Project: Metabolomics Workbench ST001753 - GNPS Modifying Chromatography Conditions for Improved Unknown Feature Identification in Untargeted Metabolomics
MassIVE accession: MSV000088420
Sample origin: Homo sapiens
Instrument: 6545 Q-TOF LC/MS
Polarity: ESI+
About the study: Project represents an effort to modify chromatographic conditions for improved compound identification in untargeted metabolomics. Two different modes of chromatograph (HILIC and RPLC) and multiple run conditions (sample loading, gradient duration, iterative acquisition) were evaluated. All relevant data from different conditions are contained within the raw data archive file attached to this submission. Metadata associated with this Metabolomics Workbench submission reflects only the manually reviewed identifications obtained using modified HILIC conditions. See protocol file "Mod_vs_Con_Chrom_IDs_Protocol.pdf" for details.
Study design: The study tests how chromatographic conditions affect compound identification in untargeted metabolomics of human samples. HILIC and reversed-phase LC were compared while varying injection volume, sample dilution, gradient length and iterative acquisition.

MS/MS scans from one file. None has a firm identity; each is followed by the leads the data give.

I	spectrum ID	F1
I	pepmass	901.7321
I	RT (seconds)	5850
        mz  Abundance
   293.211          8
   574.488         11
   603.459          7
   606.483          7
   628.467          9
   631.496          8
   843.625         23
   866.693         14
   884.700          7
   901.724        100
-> Mass differences fit H2O + NH3 to 866.693. No formula scored well. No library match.

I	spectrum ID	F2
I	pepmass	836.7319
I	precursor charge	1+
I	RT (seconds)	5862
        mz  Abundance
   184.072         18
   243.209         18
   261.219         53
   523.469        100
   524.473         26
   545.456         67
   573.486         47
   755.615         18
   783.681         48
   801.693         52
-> Mass differences fit H2O + NH3 to 801.693. No formula scored well. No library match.

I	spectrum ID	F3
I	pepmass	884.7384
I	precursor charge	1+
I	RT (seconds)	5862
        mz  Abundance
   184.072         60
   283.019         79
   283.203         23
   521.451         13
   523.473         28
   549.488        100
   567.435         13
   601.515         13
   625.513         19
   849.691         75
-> No formula scored well. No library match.

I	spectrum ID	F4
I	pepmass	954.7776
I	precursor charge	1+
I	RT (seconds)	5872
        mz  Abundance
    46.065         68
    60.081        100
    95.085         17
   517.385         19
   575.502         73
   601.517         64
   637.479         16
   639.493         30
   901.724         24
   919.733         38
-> By mass alone: 95.085 C7H11+, 60.081 C3H10N+, 46.065 C2H8N+. No formula scored well. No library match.

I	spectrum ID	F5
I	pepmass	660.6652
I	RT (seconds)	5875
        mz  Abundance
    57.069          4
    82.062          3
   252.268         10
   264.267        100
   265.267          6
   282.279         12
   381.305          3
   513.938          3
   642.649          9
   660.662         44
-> Ion formula C44H86NO2+; adduct and structure open. A better scan would help confirm this. (p = 0.98)

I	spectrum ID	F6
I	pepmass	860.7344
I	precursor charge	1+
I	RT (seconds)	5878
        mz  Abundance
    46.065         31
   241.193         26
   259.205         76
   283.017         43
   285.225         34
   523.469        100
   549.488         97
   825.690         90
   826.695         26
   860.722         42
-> By mass alone: 46.065 C2H8N+. No formula scored well. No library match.

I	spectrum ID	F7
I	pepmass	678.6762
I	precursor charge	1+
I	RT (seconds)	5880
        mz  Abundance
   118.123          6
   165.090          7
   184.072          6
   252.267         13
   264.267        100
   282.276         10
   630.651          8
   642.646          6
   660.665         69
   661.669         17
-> Mass differences fit H2O to 660.665. Ion formula C44H88NO3+; adduct and structure open. A better scan would help confirm this.

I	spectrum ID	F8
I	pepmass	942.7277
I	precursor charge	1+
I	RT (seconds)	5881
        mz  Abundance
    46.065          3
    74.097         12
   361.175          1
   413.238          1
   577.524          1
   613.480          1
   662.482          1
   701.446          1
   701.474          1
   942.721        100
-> By mass alone: 74.097 C4H12N+, 46.065 C2H8N+. No formula scored well. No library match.

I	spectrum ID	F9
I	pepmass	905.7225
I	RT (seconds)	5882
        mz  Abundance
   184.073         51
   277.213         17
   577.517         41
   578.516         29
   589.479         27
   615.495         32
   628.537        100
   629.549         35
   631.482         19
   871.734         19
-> Mass differences fit H2S to 871.734. No formula scored well. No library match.

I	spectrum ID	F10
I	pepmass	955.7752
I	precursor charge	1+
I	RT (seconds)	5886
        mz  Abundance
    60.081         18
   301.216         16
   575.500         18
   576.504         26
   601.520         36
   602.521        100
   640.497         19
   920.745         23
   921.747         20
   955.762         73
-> Assigned ions: 601.520 C39H69O4+, 575.500 C37H67O4+. Tentative composition C63H103O6+.

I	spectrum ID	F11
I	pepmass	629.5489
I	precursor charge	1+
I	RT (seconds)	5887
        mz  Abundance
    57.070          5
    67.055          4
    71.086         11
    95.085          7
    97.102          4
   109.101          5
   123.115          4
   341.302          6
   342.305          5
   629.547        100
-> By mass alone: 109.101 C8H13+, 95.085 C7H11+, 67.055 C5H7+. No formula scored well. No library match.

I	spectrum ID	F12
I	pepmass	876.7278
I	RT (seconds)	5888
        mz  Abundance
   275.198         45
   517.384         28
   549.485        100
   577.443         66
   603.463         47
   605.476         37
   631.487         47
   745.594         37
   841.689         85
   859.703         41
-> Mass differences fit NH3 to 859.703, H2O + NH3 to 841.689. Tentative composition C53H98NO8+.

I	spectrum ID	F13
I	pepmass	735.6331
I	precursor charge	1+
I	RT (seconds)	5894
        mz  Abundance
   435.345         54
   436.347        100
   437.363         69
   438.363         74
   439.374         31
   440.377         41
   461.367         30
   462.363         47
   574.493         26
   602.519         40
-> No formula scored well. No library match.

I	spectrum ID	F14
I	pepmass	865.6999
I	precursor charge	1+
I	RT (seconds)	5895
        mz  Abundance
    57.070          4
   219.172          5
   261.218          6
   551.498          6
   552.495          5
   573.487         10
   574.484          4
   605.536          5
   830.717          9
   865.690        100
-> By mass alone: 57.070 C4H9+. No formula scored well. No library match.

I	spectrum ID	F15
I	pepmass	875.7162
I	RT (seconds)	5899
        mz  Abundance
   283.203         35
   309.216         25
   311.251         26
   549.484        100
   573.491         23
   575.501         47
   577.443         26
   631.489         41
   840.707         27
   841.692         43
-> No formula scored well. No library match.

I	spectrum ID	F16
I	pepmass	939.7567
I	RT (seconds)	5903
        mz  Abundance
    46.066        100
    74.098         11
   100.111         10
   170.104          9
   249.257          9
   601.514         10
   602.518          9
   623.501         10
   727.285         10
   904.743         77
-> By mass alone: 100.111 C6H14N+. No formula scored well. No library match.

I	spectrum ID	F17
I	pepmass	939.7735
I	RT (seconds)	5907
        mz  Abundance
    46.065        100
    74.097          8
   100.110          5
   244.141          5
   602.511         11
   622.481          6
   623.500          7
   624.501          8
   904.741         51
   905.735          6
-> By mass alone: 74.097 C4H12N+, 46.065 C2H8N+. No formula scored well. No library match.

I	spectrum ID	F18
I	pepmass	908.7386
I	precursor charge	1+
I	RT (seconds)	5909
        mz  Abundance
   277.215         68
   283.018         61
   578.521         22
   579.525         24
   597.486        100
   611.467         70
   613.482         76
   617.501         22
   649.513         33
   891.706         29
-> No formula scored well. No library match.

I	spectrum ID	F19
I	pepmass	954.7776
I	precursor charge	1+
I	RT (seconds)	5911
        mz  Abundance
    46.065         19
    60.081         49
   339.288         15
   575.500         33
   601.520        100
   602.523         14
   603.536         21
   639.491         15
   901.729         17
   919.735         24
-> By mass alone: 60.081 C3H10N+, 46.065 C2H8N+. No formula scored well. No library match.

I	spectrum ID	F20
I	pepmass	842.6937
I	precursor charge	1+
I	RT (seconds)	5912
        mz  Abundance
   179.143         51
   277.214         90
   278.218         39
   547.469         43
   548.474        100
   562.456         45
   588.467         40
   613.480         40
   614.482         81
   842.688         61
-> No formula scored well. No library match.

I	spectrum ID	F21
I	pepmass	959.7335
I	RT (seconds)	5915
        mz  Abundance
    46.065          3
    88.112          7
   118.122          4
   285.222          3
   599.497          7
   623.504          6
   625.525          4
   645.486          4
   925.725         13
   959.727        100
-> By mass alone: 118.122 C6H16NO+, 88.112 C5H14N+, 46.065 C2H8N+. No formula scored well. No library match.

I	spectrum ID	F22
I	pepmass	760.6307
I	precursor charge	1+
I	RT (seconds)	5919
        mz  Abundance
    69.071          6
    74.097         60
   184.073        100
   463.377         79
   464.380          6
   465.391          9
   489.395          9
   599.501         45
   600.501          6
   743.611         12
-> Peaks explained: 184.073 C5H15NO4P+, 74.097 C4H12N+. Tentative composition C42H87N3O6P+. (p = 0.58)

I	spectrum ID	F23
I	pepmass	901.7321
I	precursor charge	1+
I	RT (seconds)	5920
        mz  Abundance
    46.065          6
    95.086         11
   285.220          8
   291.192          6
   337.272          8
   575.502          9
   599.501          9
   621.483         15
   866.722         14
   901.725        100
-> By mass alone: 95.086 C7H11+, 46.065 C2H8N+. No formula scored well. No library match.

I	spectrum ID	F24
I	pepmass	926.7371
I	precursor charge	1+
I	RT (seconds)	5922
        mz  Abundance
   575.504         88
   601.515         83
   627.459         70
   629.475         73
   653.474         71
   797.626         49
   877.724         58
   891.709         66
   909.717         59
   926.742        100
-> No formula scored well. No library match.

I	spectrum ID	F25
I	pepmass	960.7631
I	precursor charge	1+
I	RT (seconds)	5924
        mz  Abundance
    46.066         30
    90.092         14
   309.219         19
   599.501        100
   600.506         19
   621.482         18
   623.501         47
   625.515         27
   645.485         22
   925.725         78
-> Mass differences fit H2O + NH3 to 925.725. By mass alone: 90.092 C4H12NO+. No formula scored well. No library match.

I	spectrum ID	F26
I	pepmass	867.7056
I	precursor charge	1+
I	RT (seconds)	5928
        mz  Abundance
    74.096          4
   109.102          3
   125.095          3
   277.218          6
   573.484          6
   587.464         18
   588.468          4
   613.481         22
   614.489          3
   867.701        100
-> By mass alone: 74.096 C4H12N+. No formula scored well. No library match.

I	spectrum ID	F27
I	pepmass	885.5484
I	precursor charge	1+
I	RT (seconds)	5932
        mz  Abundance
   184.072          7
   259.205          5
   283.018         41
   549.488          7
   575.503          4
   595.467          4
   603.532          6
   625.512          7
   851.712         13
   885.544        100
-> Main product ions: 603.532 C39H71O4+, 595.467 C32H68O7P+, 575.503 C37H67O4+, 549.488 C35H65O4+, 259.205 C18H27O+. Tentative composition C47H82O13P+.

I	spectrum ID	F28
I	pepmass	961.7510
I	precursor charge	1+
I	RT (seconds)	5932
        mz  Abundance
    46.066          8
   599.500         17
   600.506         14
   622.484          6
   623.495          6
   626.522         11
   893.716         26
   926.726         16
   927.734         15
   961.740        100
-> By mass alone: 46.066 C2H8N+. No formula scored well. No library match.

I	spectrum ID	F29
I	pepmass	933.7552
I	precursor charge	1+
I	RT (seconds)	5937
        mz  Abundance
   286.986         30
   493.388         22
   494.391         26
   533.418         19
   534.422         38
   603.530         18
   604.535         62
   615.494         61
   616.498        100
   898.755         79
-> No formula scored well. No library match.

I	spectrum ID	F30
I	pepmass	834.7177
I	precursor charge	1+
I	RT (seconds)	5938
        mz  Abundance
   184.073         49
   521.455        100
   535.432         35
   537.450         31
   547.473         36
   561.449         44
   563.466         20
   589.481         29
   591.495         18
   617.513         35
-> No formula scored well. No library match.

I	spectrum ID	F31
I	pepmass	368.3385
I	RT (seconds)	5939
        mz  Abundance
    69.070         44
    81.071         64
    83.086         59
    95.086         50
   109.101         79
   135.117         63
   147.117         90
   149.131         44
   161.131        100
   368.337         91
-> By mass alone: 147.117 C11H15+, 135.117 C10H15+, 109.101 C8H13+. No formula scored well. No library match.

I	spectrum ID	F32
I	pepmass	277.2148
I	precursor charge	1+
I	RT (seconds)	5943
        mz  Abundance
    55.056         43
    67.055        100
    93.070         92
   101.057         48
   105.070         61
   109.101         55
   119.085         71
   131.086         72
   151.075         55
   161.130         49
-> Peaks explained: 151.075 C9H11O2+, 131.086 C10H11+, 119.085 C9H11+, 109.101 C8H13+, 105.070 C8H9+, 93.070 C7H9+. Tentative composition C18H29O2+. (p = 0.86)

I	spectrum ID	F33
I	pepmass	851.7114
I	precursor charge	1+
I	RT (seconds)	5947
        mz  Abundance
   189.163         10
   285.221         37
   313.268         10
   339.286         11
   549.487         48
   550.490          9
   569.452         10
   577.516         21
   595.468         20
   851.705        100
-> No formula scored well. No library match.

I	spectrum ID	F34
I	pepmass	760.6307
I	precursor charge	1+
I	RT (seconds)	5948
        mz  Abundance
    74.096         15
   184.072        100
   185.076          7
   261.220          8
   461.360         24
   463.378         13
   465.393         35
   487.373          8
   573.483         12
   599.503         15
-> Tentatively the lipid SM 37:2;O2 (C42H83N2O6P, [M+NH4]+). (p = 0.58)
